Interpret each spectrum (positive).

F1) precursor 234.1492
86.0966|94 C5H12N+; 95.0491|13 C6H7O+; 97.0647|15 C6H9O+; 99.0438|12 C5H7O2+; 111.0438|9 C6H7O2+; 113.0598|9 C6H9O2+; 121.0645|10 C8H9O+; 125.0595|11 C7H9O2+; 128.0701|9 C6H10NO2+; 135.0802|13 C9H11O+ (loss of C5H9NO); 139.0748|12 C8H11O2+ (loss of C6H9N); 149.0598|110 C9H9O2+ (loss of C5H11N); 153.0545|9; 153.0899|16; 156.1384|17; 157.0854|10; 162.0907|9 C10H12NO+ (loss of C4H8O); 174.1491|21; 181.0862|26; 188.1057|25; 192.9771|10; 199.0593|10; 199.0966|32; 210.9435|43; 216.1023|37; 216.1401|20; 217.1052|14; 234.1487|999 precursor
Call: Ion formula probably C14H20NO2+. (p = 0.81). Eluted at 43 s.

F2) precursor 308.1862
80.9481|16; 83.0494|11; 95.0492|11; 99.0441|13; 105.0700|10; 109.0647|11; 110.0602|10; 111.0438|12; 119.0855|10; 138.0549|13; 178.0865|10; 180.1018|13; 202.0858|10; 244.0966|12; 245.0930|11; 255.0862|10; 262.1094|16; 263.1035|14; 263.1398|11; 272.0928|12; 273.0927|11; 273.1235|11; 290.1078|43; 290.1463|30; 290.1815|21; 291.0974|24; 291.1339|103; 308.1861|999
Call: Ion formula probably C17H26NO4+. Eluted at 42 s.

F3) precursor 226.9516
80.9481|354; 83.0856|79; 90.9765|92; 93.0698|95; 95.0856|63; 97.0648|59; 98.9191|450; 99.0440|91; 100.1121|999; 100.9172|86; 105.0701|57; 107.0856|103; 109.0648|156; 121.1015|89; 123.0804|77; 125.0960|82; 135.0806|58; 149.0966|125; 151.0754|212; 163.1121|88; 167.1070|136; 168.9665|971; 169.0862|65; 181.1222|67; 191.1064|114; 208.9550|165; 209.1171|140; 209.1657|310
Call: Reads as salt cluster ion (C3H3O6Na4+). A better scan would help confirm this. (p = 0.95). Eluted at 37 s.

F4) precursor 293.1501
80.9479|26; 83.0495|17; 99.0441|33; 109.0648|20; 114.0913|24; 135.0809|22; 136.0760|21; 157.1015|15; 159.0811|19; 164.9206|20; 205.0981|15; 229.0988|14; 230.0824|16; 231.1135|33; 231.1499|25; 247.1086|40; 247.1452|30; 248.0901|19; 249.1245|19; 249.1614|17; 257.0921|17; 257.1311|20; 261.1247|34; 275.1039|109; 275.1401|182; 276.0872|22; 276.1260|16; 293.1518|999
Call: Precursor loses H2O to 275.1401, CH4O to 261.1247, CH2O2 to 247.1452, C2H6O to 247.1086. Low-mass fragments fit 157.1015 C12H13+, 136.0760 C8H10NO+, 135.0809 C9H11O+, 114.0913 C6H12NO+, 109.0648 C7H9O+, 99.0441 C5H7O2+, 83.0495 C5H7O+. Eluted at 43 s.

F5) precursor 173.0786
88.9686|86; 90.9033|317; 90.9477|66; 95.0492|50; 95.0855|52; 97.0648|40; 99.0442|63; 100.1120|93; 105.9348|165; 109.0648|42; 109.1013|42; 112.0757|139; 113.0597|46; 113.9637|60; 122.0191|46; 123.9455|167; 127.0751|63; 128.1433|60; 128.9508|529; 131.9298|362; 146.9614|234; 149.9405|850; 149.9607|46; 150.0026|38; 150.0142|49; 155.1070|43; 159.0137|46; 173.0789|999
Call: Reads as inorganic or metal-containing ion. (p = 0.80). Eluted at 44 s.

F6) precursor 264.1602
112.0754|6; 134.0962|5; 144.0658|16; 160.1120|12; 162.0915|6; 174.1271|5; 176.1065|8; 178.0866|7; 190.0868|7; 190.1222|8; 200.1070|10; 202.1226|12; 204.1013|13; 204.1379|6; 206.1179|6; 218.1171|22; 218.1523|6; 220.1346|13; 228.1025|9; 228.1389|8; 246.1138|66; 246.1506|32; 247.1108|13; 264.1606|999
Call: The ion is C15H22NO3+. Eluted at 39 s.

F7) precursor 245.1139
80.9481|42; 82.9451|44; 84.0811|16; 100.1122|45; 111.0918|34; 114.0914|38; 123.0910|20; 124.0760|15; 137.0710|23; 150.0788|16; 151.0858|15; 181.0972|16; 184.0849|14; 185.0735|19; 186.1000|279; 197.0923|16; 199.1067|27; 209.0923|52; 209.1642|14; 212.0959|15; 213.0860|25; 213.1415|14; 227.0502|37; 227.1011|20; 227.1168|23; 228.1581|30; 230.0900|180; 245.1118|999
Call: Precursor loses 2 H2O to 209.0923. Low-mass fragments fit 137.0710 C7H9N2O+, 124.0760 C7H10NO+, 114.0914 C6H12NO+, 111.0918 C6H11N2+, 100.1122 C6H14N+, 84.0811 C5H10N+. Eluted at 39 s.

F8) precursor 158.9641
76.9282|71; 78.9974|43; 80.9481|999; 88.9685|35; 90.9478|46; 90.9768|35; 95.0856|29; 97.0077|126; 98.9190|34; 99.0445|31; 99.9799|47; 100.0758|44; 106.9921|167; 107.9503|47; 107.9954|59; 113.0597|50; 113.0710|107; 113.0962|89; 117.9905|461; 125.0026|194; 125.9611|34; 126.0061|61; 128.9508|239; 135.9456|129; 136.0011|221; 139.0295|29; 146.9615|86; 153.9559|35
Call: Reads as inorganic or metal-containing ion. A better scan would help confirm this. (p = 0.78). Eluted at 38 s.

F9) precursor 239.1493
75.0443|55 C3H7O2+; 83.0131|28; 84.0809|87; 89.0598|999 C4H9O2+ from *CCOCCO; 95.0492|56 C6H7O+; 99.0440|62 C5H7O2+; 105.0336|126 C7H5O+; 109.0649|29; 111.0807|30; 115.0390|262 C5H7O3+; 119.0857|29; 123.1166|27; 129.0547|34; 133.0860|386 C6H13O3+ from *CCOCCOCCO; 135.0806|26; 151.0969|29; 161.0960|37; 163.0755|130; 175.1111|41; 177.1139|29; 179.1058|37; 180.8940|34; 193.0987|40; 194.0803|25; 203.1051|33; 221.0929|67; 221.1174|33; 222.0758|26
Call: [M+H]+ of C10H22O6, probably pentaethylene glycol, OCCOCCOCCOCCOCCO. Class: Organooxygen compounds. (p = 0.81). Eluted at 43 s.
Structure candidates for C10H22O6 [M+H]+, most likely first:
- pentaethylene glycol, OCCOCCOCCOCCOCCO, p=81%
- other, p=19%

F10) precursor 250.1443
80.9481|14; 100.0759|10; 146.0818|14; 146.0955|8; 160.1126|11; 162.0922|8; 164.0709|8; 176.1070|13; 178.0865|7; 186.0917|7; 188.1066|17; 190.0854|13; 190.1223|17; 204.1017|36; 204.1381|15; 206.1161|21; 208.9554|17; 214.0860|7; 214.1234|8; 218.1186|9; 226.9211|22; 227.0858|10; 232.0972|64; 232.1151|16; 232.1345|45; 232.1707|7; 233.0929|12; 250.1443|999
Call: The ion is C14H20NO3+. Eluted at 40 s.

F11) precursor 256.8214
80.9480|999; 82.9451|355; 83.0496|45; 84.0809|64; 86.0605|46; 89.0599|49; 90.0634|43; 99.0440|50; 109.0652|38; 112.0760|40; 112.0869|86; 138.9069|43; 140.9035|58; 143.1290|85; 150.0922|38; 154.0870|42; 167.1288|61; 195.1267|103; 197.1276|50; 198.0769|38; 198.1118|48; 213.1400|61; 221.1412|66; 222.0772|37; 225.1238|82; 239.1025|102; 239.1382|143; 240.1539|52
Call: Reads as inorganic or metal-containing ion. A better scan would help confirm this. (p = 0.78). Eluted at 39 s.

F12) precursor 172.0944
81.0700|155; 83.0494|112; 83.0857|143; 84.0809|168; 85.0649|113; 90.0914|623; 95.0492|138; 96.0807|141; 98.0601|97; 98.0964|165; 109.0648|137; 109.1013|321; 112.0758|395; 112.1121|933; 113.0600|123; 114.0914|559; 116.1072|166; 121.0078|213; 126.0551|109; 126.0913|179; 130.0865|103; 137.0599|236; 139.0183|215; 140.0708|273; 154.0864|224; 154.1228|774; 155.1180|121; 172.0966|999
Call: Low-mass fragments fit 130.0865 C6H12NO2+, 126.0551 C6H8NO2+, 116.1072 C6H14NO+, 98.0601 C5H8NO+, 90.0914 C4H12NO+. Eluted at 38 s.

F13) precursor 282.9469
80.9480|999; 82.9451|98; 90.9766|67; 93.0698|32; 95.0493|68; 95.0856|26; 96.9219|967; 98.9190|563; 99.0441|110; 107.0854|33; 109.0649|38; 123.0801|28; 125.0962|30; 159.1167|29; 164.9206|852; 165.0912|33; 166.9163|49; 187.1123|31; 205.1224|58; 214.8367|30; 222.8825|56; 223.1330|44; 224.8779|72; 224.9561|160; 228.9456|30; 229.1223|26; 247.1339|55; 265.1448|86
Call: Reads as inorganic or metal-containing ion. (p = 0.80). Eluted at 37 s.

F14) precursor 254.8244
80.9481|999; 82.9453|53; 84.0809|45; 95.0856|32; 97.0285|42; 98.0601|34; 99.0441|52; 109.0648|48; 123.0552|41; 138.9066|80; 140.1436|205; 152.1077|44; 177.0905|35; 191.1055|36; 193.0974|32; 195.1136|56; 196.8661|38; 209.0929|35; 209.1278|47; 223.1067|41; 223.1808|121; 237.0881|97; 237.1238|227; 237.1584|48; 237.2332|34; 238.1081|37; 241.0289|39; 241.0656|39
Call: Reads as salt cluster ion (Cl4Na5+). A better scan would help confirm this. (p = 0.88). Eluted at 40 s.

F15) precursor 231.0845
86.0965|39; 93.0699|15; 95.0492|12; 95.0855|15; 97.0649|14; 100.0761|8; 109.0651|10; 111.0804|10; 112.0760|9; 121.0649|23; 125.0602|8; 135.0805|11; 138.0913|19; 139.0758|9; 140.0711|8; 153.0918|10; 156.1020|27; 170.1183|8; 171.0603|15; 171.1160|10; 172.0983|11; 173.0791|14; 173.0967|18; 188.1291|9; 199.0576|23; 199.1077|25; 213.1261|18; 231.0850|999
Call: Precursor loses CH4O to 199.0576. Low-mass fragments fit 140.0711 C7H10NO2+, 138.0913 C8H12NO+, 121.0649 C8H9O+, 112.0760 C6H10NO+, 111.0804 C7H11O+, 100.0761 C5H10NO+, 97.0649 C6H9O+, 95.0855 C7H11+, 95.0492 C6H7O+, 93.0699 C7H9+. Eluted at 41 s.

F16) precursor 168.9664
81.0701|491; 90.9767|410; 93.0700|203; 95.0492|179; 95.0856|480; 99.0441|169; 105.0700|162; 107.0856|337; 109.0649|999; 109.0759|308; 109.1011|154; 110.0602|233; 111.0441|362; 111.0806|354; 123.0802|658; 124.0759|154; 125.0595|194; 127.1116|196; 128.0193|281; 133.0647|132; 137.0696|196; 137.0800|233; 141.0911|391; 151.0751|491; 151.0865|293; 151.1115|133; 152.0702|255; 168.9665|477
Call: No annotation. Eluted at 38 s.

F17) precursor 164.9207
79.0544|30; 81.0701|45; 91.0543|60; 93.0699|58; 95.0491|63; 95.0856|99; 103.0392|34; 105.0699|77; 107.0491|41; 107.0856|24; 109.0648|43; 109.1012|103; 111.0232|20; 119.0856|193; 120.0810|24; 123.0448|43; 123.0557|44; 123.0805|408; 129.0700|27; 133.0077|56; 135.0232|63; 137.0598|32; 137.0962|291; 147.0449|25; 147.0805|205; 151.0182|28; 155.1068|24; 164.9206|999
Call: Not annotated. Eluted at 45 s.

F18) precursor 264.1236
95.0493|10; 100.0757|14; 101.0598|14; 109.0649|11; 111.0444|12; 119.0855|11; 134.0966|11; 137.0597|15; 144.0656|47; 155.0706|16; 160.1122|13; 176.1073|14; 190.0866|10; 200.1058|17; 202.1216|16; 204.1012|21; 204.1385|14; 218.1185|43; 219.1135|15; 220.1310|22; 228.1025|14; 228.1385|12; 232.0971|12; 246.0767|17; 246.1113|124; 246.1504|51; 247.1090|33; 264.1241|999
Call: The ion is C14H18NO4+. Eluted at 42 s.

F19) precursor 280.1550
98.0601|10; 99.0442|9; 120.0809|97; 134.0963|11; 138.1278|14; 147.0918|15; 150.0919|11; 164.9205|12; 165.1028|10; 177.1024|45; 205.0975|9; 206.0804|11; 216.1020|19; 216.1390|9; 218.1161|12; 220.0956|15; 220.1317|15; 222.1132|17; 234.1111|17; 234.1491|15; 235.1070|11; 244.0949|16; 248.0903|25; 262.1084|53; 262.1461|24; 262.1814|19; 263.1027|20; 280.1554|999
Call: Ion formula probably C15H22NO4+. Eluted at 41 s.

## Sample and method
Source given for the study: environmental samples
Mass spectrometer: Q Exactive
Study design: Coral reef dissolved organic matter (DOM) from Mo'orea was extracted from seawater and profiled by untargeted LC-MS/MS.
Material: seawater DOM (PPL extract)
Setting: coral reef, Mo'orea
Method: Q Exactive LC-MS/MS, PPL extract
Study: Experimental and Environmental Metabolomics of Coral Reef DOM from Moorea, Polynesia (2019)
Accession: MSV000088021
